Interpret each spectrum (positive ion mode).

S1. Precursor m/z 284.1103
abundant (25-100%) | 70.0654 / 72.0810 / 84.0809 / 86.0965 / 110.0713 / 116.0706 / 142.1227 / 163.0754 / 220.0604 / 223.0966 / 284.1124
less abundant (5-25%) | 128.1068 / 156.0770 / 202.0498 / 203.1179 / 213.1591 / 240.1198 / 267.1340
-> Likely formula C11H19NO6 ([M+Na]+, ion C11H19NNaO6+). This ion alone may not settle the call. Elutes at 1.4 min.

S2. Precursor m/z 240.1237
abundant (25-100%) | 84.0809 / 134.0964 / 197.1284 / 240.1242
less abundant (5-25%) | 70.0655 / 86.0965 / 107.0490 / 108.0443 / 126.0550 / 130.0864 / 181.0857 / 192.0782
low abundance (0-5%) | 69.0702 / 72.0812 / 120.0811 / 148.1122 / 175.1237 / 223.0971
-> Ion formula probably C12H18NO4+. A better scan would help confirm this. Elutes at 1.4 min.
Possible structures for C12H17NO4 [M+H]+ (probability): CCc1c(O)c(=O)ccn1CCCCC(=O)O (in silico) (0.14); something else (0.86)

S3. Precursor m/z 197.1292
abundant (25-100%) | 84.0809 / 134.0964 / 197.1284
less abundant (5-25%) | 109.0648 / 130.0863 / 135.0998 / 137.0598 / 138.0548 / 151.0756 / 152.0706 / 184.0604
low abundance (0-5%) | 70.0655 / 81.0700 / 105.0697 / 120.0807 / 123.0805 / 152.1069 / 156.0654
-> [M+H]+ of C10H16N2O2; best candidate, uncertain: alpha-Amino-1H-pyrrole-1-hexanoic acid, NC(CCCCn1cccc1)C(=O)O. Elutes at 1.5 min.
Possible structures for C10H16N2O2 [M+H]+ (probability): alpha-Amino-1H-pyrrole-1-hexanoic acid, NC(CCCCn1cccc1)C(=O)O (0.58); Amyclenomycin, NC1C=CC(CCC(N)C(=O)O)C=C1 (0.06); something else (0.36)

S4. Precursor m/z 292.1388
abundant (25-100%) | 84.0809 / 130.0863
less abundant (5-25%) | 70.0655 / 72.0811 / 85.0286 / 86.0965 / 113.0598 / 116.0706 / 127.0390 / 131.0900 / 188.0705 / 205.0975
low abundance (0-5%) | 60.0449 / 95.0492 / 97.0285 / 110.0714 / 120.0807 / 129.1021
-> Likely formula C12H21NO7 ([M+H]+, ion C12H22NO7+). Elutes at 1.5 min.

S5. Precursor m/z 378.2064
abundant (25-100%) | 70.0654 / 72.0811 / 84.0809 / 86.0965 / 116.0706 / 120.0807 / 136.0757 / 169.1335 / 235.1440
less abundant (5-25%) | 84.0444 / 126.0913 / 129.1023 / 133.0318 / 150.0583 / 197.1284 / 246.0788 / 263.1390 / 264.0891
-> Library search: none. No formula scored well. Low-mass fragments fit 116.0706 C5H10NO2+, 86.0965 C5H12N+, 84.0809 C5H10N+, 72.0811 C4H10N+, 70.0654 C4H8N+. Possible markers: 86.0965 (leucine or isoleucine immonium), 84.0809 (lysine or pipecolate immonium), 70.0654 (proline immonium). Elutes at 1.5 min.

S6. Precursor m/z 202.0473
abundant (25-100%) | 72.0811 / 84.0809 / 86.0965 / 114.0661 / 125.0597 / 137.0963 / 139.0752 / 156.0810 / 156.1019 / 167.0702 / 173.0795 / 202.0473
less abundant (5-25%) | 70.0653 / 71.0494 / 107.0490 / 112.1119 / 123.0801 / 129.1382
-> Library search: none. No formula scored well. Elutes at 1.5 min.

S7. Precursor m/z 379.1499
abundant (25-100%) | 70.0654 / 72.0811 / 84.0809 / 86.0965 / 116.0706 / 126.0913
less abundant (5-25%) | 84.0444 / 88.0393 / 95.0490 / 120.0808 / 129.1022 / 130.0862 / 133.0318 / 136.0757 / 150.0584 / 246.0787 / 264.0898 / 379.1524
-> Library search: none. No formula scored well. Low-mass fragments fit 116.0706 C5H10NO2+, 86.0965 C5H12N+, 84.0809 C5H10N+, 72.0811 C4H10N+, 70.0654 C4H8N+. Possible markers: 86.0965 (leucine or isoleucine immonium), 84.0809 (lysine or pipecolate immonium), 70.0654 (proline immonium). Elutes at 1.6 min.

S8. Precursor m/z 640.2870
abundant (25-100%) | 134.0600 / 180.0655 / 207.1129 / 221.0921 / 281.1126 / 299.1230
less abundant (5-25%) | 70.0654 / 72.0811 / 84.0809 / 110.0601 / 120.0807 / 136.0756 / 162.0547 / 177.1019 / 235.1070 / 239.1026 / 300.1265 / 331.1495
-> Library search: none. No formula scored well. Low-mass fragments fit 120.0807 C8H10N+, 84.0809 C5H10N+, 72.0811 C4H10N+, 70.0654 C4H8N+. Possible markers: 70.0654 (proline immonium). Elutes at 1.6 min.

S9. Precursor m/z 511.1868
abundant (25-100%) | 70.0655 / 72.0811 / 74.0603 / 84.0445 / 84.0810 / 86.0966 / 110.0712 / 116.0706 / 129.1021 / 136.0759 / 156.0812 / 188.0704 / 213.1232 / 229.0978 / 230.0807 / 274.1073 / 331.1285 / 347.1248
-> Ion formula probably C23H31N2O11+. Elutes at 1.6 min.

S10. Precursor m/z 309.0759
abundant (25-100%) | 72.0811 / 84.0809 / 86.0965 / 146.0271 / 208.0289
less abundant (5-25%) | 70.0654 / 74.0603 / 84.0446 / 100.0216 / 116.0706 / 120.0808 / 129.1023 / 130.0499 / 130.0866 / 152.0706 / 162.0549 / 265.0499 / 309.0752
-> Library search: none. No formula scored well. Low-mass fragments fit 116.0706 C5H10NO2+, 86.0965 C5H12N+, 84.0809 C5H10N+, 72.0811 C4H10N+, 70.0654 C4H8N+. Possible markers: 86.0965 (leucine or isoleucine immonium), 84.0809 (lysine or pipecolate immonium), 70.0654 (proline immonium). Elutes at 1.6 min.

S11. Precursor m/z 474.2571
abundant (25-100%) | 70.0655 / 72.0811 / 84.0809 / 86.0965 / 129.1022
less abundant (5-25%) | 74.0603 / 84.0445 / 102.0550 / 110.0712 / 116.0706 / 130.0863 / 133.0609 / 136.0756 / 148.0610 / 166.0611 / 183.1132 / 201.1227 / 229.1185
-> Likely formula C20H35N5O8 ([M+H]+, ion C20H36N5O8+). Elutes at 1.6 min.

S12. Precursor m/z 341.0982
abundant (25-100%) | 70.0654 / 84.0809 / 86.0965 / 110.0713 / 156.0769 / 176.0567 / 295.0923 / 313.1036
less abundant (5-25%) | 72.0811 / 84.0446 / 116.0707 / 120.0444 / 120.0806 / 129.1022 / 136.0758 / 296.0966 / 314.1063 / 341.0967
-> Likely formula C15H12N6O4 ([M+H]+, ion C15H13N6O4+). Class: Pteridines and derivatives. Elutes at 1.6 min.
Possible structures for C15H12N6O4 [M+H]+ (probability): Nc1nc2ncc(CN(C=O)c3ccc(C(=O)O)cc3)nc2c(=O)[nH]1 (0.44); Nc1nc2ncc(CNc3ccc(C(=O)C(=O)O)cc3)nc2c(=O)[nH]1 (0.12); Nc1nc2ncc(CNc3ccc(C(=O)OC=O)cc3)nc2c(=O)[nH]1 (in silico) (0.03); something else (0.41)

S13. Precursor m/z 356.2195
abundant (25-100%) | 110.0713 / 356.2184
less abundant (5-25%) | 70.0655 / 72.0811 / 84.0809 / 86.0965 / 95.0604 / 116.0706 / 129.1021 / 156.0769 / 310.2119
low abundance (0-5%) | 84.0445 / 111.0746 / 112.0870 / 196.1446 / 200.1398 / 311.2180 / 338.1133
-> Likely formula C17H29N3O5 ([M+H]+, ion C17H30N3O5+). Elutes at 1.7 min.

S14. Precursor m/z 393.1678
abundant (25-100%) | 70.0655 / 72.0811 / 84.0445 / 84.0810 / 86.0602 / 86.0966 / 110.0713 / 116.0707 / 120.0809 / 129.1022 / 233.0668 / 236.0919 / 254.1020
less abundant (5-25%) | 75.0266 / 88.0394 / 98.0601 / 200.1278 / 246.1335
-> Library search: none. Formula candidates: C19H25N2O7+, score 0.20. Low-mass fragments fit 116.0707 C5H10NO2+, 86.0966 C5H12N+, 84.0810 C5H10N+, 72.0811 C4H10N+, 70.0655 C4H8N+. Possible markers: 86.0966 (leucine or isoleucine immonium), 84.0810 (lysine or pipecolate immonium), 70.0655 (proline immonium). Elutes at 1.7 min.

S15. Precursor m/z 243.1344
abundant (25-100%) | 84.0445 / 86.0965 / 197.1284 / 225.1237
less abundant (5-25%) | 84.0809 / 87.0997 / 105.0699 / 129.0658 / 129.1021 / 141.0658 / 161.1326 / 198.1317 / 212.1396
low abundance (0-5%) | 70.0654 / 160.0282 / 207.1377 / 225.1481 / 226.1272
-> Likely formula C11H18N2O4 ([M+H]+, ion C11H19N2O4+). Elutes at 1.7 min.
Possible structures for C11H18N2O4 [M+H]+ (probability): 3-(5-butan-2-yl-3,6-dioxopiperazin-2-yl)propanoic acid, CCC(C)C1NC(=O)C(CCC(=O)O)NC1=O (0.07); PyroglutamylIsoleucine, CCC(C)C(NC(=O)C1CCC(=O)N1)C(=O)O (0.06); Pyroglutamylleucine, CC(C)CC(NC(=O)C1CCC(=O)N1)C(=O)O (0.05); something else (0.82)

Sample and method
Source: Mus musculus
Instrument: Q Exactive
Preparation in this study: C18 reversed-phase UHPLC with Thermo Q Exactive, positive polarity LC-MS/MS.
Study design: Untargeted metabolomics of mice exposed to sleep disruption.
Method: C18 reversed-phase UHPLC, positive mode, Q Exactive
Strain: C57BL/6N
Treatment: sleep disruption (group not specified)
Project: ONR MouseStudy
